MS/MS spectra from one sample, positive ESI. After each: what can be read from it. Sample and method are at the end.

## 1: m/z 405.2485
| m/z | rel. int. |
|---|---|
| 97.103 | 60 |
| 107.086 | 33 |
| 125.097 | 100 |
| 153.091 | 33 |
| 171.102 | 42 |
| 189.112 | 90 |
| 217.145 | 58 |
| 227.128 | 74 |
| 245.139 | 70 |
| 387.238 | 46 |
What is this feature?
Ion formula C20H37O8+; adduct and structure open. Likely class: Fatty Acyls. It comes off at 4.2 min.

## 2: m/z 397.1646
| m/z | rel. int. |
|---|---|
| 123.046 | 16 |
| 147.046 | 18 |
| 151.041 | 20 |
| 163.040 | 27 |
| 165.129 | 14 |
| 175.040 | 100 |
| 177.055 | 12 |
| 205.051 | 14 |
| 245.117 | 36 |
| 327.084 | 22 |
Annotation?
Ion C23H25O6+, likely [M+H]+ of C23H24O6; structure open. It comes off at 4.3 min.

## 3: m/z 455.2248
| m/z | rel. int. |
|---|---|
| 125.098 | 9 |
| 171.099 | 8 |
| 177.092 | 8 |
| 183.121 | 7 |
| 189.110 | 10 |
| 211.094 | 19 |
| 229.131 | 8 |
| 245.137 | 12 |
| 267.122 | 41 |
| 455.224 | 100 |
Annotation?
Best ion formula, uncertain: C21H36NaO9+. It comes off at 4.3 min.

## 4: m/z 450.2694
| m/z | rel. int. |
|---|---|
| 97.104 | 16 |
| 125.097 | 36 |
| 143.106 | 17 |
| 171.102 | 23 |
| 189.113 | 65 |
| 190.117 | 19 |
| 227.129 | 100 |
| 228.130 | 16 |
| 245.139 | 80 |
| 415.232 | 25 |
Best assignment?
Best ion formula, uncertain: C21H40NO9+. It comes off at 4.3 min.

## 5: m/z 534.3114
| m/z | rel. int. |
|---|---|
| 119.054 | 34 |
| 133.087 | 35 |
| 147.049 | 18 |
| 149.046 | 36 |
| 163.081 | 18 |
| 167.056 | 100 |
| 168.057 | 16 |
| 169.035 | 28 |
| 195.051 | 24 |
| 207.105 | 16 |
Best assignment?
Unknown. It comes off at 4.4 min.

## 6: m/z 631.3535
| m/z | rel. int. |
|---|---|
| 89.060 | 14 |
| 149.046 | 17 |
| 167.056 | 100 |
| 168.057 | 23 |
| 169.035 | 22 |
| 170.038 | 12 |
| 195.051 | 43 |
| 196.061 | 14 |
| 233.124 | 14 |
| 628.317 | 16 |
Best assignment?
By mass alone: 89.060 C4H9O2+. It comes off at 4.5 min.

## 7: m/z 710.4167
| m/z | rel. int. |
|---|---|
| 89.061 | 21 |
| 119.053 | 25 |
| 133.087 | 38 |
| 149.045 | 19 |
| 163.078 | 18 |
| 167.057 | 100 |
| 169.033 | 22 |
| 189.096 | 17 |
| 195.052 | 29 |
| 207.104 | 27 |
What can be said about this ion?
No annotation. It comes off at 4.6 min.

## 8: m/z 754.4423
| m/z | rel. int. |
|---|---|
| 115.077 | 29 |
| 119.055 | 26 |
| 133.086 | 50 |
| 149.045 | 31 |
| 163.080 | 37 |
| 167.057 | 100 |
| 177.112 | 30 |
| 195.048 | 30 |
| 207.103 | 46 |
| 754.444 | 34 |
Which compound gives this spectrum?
Unknown. It comes off at 4.6 min.

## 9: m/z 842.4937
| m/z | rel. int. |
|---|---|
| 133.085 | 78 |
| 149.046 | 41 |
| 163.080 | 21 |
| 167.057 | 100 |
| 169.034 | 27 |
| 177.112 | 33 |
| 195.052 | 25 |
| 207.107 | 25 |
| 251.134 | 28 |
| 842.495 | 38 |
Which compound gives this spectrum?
No annotation. It comes off at 4.6 min.

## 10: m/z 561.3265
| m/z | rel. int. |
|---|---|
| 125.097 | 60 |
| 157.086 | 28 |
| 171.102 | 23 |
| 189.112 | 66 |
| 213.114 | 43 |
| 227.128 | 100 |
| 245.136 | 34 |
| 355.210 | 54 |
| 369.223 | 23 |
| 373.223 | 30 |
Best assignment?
Best ion formula, uncertain: C28H49O11+. It comes off at 4.9 min.

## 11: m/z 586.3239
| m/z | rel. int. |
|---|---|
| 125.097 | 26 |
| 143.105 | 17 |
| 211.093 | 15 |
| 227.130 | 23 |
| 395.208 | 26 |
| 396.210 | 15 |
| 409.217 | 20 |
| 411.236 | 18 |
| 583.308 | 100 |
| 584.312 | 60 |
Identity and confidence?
By mass alone: 125.097 C8H13O+. It comes off at 5.0 min.

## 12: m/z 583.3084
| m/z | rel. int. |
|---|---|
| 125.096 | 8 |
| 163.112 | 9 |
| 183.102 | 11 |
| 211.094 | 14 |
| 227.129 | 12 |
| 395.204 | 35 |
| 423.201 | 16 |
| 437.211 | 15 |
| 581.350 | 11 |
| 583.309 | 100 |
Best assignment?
Best ion formula, uncertain: C28H48NaO11+. It comes off at 5.0 min.

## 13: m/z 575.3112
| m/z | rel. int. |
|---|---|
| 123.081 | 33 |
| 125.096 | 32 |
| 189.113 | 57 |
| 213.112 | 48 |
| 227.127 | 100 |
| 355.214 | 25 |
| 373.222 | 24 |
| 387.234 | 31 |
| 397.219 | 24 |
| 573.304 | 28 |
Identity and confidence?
By mass alone: 123.081 C8H11O+. It comes off at 5.0 min.

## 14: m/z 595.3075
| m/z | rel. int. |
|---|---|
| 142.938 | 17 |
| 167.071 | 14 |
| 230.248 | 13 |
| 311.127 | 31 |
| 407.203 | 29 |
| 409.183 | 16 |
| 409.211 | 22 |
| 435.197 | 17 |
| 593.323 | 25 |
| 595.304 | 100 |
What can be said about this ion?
Not annotated. It comes off at 5.0 min.

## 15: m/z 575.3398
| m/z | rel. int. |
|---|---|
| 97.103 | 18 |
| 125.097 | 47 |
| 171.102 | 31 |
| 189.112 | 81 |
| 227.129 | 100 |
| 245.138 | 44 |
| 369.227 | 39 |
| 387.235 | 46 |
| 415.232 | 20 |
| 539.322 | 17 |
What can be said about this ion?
Best ion formula, uncertain: C29H51O11+. It comes off at 5.1 min.

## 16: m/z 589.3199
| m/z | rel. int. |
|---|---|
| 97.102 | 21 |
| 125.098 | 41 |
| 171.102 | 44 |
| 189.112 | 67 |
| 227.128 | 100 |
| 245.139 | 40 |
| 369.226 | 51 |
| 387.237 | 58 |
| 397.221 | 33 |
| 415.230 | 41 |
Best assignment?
Best ion formula, uncertain: C29H49O12+. It comes off at 5.1 min.

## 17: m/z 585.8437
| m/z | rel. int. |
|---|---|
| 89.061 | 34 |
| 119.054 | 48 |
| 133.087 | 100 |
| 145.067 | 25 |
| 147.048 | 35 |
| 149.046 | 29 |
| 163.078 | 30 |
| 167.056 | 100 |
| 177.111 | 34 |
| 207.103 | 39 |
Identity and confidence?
By mass alone: 89.061 C4H9O2+. Possible markers: 89.061 (polyethylene glycol unit). It comes off at 5.2 min.

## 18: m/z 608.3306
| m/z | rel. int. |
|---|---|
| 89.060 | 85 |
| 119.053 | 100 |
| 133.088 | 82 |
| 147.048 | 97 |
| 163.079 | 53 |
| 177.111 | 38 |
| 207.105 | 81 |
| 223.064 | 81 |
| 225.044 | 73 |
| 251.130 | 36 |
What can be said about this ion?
By mass alone: 89.060 C4H9O2+. Possible markers: 89.060 (polyethylene glycol unit). It comes off at 5.3 min.

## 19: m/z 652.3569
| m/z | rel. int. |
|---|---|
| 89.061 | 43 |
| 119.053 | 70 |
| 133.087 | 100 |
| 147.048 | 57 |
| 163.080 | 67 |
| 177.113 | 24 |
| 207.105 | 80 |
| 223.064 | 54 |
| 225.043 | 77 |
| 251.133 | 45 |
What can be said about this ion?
Best ion formula, uncertain: C30H54NO14+. The call may need more than this one scan. It comes off at 5.3 min.

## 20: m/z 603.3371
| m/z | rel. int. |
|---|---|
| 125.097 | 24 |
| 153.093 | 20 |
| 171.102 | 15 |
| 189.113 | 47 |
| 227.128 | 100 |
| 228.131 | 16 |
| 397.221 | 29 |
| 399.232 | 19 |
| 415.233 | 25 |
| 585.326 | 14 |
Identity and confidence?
Best ion formula, uncertain: C30H51O12+. It comes off at 5.4 min.

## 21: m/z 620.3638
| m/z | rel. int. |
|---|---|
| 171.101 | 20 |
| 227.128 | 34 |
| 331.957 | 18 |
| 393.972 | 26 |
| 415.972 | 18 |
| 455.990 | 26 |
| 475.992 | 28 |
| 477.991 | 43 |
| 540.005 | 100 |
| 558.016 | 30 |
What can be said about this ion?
Ion formula C30H54NO12+; adduct and structure open. A better scan would help confirm this. Much of the strong signal is not assigned to this ion. It comes off at 5.4 min.

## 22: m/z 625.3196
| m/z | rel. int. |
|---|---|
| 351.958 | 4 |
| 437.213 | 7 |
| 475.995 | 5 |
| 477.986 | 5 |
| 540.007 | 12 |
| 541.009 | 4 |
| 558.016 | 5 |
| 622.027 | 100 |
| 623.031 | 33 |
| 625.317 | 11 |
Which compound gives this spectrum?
Ion formula C30H50NaO12+; adduct and structure open. Another ion of the same compound would help confirm this. Much of the strong signal is not assigned to this ion. It comes off at 5.4 min.

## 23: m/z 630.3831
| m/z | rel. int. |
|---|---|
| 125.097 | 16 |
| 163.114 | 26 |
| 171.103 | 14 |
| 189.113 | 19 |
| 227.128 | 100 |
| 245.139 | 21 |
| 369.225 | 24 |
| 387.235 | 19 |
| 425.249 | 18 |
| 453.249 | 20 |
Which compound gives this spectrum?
No annotation. It comes off at 5.5 min.

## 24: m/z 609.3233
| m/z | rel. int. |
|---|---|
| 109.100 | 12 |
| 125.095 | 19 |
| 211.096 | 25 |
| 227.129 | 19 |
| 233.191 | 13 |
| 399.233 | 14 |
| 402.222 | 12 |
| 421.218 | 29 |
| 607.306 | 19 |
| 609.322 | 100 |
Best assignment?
Best ion formula, uncertain: C30H50NaO11+. It comes off at 5.5 min.

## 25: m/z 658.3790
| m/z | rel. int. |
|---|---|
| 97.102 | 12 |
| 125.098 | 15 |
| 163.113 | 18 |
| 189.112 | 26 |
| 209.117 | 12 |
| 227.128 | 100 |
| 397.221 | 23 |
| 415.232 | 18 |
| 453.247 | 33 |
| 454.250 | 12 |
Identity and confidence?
Ion C33H56NO12+, likely [M+NH4]+ of C33H52O12; structure open. A better scan would help confirm this. It comes off at 5.6 min.

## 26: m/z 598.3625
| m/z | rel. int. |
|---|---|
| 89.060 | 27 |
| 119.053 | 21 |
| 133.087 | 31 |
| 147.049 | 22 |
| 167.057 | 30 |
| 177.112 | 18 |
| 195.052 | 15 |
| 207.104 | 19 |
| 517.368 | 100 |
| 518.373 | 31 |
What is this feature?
Best ion formula, uncertain: C31H52NO10+. The call may need more than this one scan. It comes off at 5.8 min.

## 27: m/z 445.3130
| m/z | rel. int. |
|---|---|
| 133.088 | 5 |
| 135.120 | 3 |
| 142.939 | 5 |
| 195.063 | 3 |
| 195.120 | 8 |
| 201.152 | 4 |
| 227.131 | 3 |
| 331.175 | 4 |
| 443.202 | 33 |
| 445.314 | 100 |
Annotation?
Best ion formula, uncertain: C22H46NaO7+. Another ion of the same compound would help confirm this. It comes off at 5.9 min.

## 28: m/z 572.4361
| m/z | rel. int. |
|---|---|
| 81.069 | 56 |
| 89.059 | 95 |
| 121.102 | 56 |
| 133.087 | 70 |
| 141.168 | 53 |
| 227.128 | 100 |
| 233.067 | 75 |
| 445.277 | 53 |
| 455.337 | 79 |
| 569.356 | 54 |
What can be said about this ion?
Ion formula C28H62NO10+; adduct and structure open. A better scan would help confirm this. It comes off at 5.9 min.

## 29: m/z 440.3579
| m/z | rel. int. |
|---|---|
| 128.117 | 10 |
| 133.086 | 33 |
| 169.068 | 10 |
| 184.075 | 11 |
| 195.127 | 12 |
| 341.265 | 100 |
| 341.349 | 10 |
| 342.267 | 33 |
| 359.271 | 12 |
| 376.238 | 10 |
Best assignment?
Best ion formula, uncertain: C22H50NO7+. Much of the strong signal is not assigned to this ion. It comes off at 5.9 min.

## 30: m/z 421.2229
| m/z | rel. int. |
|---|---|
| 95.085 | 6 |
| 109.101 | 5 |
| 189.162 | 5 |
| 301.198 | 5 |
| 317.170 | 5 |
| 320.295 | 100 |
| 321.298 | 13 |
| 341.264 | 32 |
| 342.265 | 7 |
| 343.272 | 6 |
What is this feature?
Best ion formula, uncertain: C18H38NaO7S+. Much of the strong signal is not assigned to this ion. It comes off at 5.9 min.

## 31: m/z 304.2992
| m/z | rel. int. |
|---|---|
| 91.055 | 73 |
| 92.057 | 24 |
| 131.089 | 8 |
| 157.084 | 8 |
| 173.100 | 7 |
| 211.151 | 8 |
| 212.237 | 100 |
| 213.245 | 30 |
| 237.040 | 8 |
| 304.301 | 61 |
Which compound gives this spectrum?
[M]+ of C21H38N; probably Benzododecinium, CCCCCCCCCCCC[N+](C)(C)Cc1ccccc1 or a near isomer. Likely class: Benzene and substituted derivatives. A better scan would help confirm this. It comes off at 5.9 min.
Structure candidates for C21H38N [M]+, most likely first: Benzododecinium, CCCCCCCCCCCC[N+](C)(C)Cc1ccccc1: 90%; not listed: 10%

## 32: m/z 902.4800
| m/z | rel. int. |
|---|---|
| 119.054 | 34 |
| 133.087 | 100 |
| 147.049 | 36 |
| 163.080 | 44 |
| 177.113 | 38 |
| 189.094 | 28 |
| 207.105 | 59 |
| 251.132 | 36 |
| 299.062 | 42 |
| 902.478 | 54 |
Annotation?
Unassigned. It comes off at 6.0 min.

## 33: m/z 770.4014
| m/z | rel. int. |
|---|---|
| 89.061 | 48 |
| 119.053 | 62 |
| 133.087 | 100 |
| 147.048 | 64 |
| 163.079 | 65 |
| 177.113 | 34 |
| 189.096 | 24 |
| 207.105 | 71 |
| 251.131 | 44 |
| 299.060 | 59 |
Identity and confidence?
No annotation. It comes off at 6.0 min.

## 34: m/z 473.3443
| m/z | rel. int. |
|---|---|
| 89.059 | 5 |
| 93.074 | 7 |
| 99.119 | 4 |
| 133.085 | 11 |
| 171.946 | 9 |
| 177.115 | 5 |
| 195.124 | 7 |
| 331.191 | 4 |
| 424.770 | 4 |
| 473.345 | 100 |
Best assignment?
By mass alone: 89.059 C4H9O2+. Possible markers: 89.059 (polyethylene glycol unit). It comes off at 6.1 min.

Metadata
Sample origin: Homo sapiens
Instrument: maXis
This injection: side: Left; treatment: immunosuppressant therapy after organ transplant; extract: methanol 100%; clinical group: transplant recipients, chronic illness; time: lab visit; material: hand skin swab; method: reverse phase C18, ESI positive, maXis Impact HD
Study: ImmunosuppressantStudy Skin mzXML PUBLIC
